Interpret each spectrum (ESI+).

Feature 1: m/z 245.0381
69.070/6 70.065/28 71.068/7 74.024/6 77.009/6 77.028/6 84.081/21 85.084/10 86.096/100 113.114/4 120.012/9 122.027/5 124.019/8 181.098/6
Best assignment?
Fragments with one fitting formula: 74.024 C2H4NO2+. No confident formula. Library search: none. The spectrum may be mixed. Retention 13.5 min. Energy setting: 50.

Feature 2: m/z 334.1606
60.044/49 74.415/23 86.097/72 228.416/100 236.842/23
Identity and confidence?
The ion is C13H24N3O7+. A better scan would help confirm this. Some main peaks are unassigned, so the spectrum may be mixed. Retention 9.6 min. Energy setting: 50.

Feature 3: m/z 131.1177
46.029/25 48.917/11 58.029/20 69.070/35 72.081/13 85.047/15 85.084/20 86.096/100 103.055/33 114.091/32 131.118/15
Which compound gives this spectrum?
Mass differences fit NH3 to 114.091, CH3NO to 86.096. Fragments with one fitting formula: 114.091 C6H12NO+, 86.096 C5H12N+, 72.081 C4H10N+, 69.070 C5H9+, 58.029 C2H4NO+. No confident formula. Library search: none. Retention 11.9 min. Energy setting: 50.

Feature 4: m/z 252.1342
84.081/100(C5H10N+) 110.071/20(C5H8N3+) 111.075/14 130.086/14(C6H12NO2+)
Annotation?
Best ion formula, uncertain: C12H18N3O3+. Retention 12.5 min. Energy setting: 50.

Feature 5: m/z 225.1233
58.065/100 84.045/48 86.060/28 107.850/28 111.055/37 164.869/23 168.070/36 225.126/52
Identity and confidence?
Fragments with one fitting formula: 111.055 C5H7N2O+, 86.060 C4H8NO+, 84.045 C4H6NO+, 58.065 C3H8N+. No confident formula. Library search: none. Retention 12.3 min. Energy setting: 50.

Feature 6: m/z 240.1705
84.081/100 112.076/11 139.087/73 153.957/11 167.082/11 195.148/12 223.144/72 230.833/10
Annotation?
Mass differences fit NH3 to 223.144, CH3NO to 195.148. Fragments with one fitting formula: 112.076 C6H10NO+, 84.081 C5H10N+. No confident formula. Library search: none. Retention 13.3 min. Energy setting: 50.

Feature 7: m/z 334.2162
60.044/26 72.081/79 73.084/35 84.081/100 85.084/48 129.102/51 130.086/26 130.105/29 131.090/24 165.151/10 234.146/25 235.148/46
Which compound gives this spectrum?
Likely formula C14H28N4O5 ([M+H]+, ion C14H29N4O5+). Likely class: Polypeptides. What was isolated is the M+1 isotope of that ion. Retention 13.4 min. Energy setting: 50.

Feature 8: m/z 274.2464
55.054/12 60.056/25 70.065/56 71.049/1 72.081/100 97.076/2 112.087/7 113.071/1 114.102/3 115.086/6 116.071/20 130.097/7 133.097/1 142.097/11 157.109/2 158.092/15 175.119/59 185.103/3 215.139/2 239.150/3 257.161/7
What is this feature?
Fragments with one fitting formula: 72.081 C4H10N+, 70.065 C4H8N+, 55.054 C4H7+. No confident formula. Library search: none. Retention 12.3 min. Energy setting: 50.

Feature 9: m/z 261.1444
69.070/1 84.044/9(C4H6NO+) 86.096/100(C5H12N+) 102.055/3 130.050/5(C5H8NO3+) 148.060/11(C5H10NO4+)
What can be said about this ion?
[M+H]+ of C11H20N2O5; probably Leu-Glu, CC(C)CC(N)C(=O)NC(CCC(=O)O)C(=O)O or a near isomer. Likely class: Carboxylic acids and derivatives. Retention 8.9 min. Energy setting: 50.
Possible structures for C11H20N2O5 [M+H]+ (probability): 0.88 Leu-Glu, CC(C)CC(N)C(=O)NC(CCC(=O)O)C(=O)O; 0.12 something else

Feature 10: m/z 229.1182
55.054/4(C4H7+) 56.049/2 70.065/100(C4H8N+) 72.081/38(C4H10N+) 83.060/1 84.044/36(C4H6NO+) 84.081/1 86.096/2 118.086/7(C5H12NO2+) 137.107/18(C8H13N2+) 138.091/1 183.092/1 183.113/21(C9H15N2O2+) 229.118/7(C10H17N2O4+ precursor)
What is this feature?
Tentatively Pyroglutamylvaline, CC(C)C(NC(=O)C1CCC(=O)N1)C(=O)O or a related isomer (C10H16N2O4, [M+H]+). Likely class: Carboxylic acids and derivatives. Retention 9.5 min. Energy setting: 50.
Possible structures for C10H16N2O4 [M+H]+ (probability): 0.53 Pyroglutamylvaline, CC(C)C(NC(=O)C1CCC(=O)N1)C(=O)O; 0.04 3-(3,6-dioxo-5-propan-2-ylpiperazin-2-yl)propanoic acid, CC(C)C1NC(=O)C(CCC(=O)O)NC1=O; 0.43 something else

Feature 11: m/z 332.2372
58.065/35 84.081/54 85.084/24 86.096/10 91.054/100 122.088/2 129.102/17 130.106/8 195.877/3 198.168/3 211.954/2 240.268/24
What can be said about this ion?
Tentatively Lys-Ala-Leu, CC(C)CC(NC(=O)C(C)NC(=O)C(N)CCCCN)C(=O)O or a related isomer (C15H30N4O4, [M+H]+). What was isolated is the M+1 isotope of that ion. The spectrum may be mixed. Retention 10.5 min. Energy setting: 50.

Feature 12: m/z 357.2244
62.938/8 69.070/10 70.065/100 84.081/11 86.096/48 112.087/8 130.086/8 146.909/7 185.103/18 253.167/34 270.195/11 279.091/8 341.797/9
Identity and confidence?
Fragments with one fitting formula: 130.086 C6H12NO2+, 112.087 C5H10N3+, 86.096 C5H12N+, 84.081 C5H10N+, 70.065 C4H8N+, 69.070 C5H9+. Ranked ion formulas (unconfirmed): C15H29N6O4+ (score 0.40, explains 73%). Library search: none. Retention 11.1 min. Energy setting: 50.

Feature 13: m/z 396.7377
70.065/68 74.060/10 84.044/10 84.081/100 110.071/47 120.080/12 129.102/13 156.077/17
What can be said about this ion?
Fragments with one fitting formula: 156.077 C6H10N3O2+, 129.102 C6H13N2O+, 120.080 C8H10N+, 110.071 C5H8N3+, 84.081 C5H10N+, 84.044 C4H6NO+, 74.060 C3H8NO+, 70.065 C4H8N+. No confident formula. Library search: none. Retention 13.3 min. Energy setting: 50.

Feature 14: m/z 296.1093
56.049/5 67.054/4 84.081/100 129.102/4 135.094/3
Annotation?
Fragments with one fitting formula: 84.081 C5H10N+, 56.049 C3H6N+. No confident formula. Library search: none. Retention 11.6 min. Energy setting: 50.

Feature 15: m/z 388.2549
51.916/9 84.081/100(C5H10N+) 92.321/10 129.102/37(C6H13N2O+) 228.414/41
Identity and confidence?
Best ion formula, uncertain: C17H34N5O5+. Retention 12.2 min. Energy setting: 50.

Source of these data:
Source: Escherichia coli
Instrument: Thermo Orbitrap Exploris 240
Sample metadata: material: culture supernatant; time: 4 h; strain: clinical isolate; dose: 4x MIC
Title: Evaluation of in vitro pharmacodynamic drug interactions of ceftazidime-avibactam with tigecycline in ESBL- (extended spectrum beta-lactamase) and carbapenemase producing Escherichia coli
